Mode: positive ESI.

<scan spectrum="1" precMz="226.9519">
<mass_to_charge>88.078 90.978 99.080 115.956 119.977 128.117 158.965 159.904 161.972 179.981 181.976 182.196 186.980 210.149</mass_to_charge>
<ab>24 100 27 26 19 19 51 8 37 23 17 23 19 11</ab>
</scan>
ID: Likely inorganic or metal-containing ion. A better scan would help confirm this. Retention time: 550 s.

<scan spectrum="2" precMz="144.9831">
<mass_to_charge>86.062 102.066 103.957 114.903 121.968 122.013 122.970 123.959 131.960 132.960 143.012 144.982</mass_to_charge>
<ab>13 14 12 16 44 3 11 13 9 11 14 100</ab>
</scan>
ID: Ion formula probably C5H2N2NaS+. A better scan would help confirm this. Some main peaks are unassigned, so the spectrum may be mixed. Retention time: 538 s.

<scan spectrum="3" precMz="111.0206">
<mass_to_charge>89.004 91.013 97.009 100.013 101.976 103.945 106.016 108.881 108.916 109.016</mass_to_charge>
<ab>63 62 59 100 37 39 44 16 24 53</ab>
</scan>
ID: Ion formula probably C2H8O3P+. A better scan would help confirm this. Some main peaks are unassigned, so the spectrum may be mixed. Retention time: 550 s.

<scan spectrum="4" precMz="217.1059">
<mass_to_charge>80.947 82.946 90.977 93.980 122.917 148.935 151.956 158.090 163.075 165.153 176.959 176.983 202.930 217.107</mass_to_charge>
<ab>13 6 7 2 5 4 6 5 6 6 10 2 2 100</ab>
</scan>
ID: Likely inorganic or metal-containing ion. A better scan would help confirm this. Retention time: 545 s.

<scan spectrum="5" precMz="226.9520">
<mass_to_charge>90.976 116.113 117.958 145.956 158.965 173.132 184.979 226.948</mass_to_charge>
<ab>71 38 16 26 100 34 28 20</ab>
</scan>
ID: Likely inorganic or metal-containing ion. A better scan would help confirm this. Retention time: 538 s.

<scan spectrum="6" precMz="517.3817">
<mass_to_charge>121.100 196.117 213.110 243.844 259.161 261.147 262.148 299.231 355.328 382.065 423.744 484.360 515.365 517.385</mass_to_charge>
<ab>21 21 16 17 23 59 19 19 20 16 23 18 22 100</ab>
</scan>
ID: Mass differences fit C6H10O5 to 355.328. No formula scored well. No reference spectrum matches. Retention time: 526 s.

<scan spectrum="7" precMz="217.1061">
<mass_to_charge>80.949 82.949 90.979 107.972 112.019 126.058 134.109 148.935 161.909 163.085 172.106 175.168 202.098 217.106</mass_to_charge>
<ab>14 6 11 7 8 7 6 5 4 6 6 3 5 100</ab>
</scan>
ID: Likely inorganic or metal-containing ion. A better scan would help confirm this. Retention time: 546 s.

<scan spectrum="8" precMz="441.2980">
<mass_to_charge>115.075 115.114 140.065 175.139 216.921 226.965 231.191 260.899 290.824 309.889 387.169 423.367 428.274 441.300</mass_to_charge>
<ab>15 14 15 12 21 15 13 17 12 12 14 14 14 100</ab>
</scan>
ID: Ion formula probably C26H42NaO4+. Another ion of the same compound would help confirm this. Some main peaks are unassigned, so the spectrum may be mixed. Retention time: 544 s.

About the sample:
Instrument: maXis
This injection: run type: blank; method: C18 positive ESI, maXis Q-TOF
Project: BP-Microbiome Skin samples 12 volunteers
